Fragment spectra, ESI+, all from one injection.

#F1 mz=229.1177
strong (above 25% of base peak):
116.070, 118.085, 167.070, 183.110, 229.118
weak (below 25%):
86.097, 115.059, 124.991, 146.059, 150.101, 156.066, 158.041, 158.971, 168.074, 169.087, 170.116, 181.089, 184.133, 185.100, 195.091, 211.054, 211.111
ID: Ion formula probably C10H17N2O4+. (p = 0.80). Observed at 0.8 min.

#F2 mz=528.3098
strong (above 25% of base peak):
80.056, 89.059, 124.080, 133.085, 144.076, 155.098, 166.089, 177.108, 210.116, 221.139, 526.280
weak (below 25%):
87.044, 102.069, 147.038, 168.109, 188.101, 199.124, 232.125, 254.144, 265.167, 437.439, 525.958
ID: Low-mass fragments fit 144.076 C5H10N3O2+, 87.044 C4H7O2+. No confident formula. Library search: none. Observed at 3.7 min.

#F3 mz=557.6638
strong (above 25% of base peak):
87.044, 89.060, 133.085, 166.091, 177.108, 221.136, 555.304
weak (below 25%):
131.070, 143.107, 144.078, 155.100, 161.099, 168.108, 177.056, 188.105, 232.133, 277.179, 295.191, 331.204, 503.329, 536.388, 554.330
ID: Low-mass fragments fit 131.070 C6H11O3+, 87.044 C4H7O2+. No confident formula. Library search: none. Observed at 3.7 min.

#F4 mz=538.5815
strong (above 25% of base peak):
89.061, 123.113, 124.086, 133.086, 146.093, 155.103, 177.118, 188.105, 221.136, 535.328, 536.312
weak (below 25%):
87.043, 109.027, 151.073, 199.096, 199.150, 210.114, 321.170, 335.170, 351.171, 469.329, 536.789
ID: Low-mass fragments fit 133.086 C6H13O3+, 87.043 C4H7O2+. Commonly read as 133.086 (polyethylene glycol unit), though other structures fit. No confident formula. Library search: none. Observed at 3.9 min.

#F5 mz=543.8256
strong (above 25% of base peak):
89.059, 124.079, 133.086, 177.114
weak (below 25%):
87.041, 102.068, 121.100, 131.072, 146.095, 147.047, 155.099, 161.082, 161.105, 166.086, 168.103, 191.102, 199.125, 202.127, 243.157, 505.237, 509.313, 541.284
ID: Low-mass fragments fit 161.082 C8H9N4+, 133.086 C6H13O3+, 89.059 C4H9O2+. Commonly read as 133.086 (polyethylene glycol unit), 89.059 (polyethylene glycol unit), though other structures fit. No confident formula. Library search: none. Observed at 3.9 min.

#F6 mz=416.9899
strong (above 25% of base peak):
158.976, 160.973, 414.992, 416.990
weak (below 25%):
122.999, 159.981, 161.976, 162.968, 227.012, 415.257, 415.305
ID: Likely inorganic or metal-containing ion. (p = 0.80). Observed at 4.9 min.

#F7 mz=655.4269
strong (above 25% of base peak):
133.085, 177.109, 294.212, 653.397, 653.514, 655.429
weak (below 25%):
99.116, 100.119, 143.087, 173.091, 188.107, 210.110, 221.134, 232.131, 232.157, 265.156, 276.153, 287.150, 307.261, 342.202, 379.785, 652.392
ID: Low-mass fragments fit 133.085 C6H13O3+, 99.116 C7H15+. Commonly read as 133.085 (polyethylene glycol unit), though other structures fit. No confident formula. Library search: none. Observed at 6.0 min.

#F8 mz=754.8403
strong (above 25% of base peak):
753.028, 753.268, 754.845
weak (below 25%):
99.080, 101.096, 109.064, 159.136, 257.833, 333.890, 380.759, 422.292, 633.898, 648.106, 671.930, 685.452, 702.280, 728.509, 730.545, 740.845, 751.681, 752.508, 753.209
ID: Low-mass fragments fit 101.096 C6H13O+, 99.080 C6H11O+. No confident formula. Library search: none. Observed at 10.1 min.
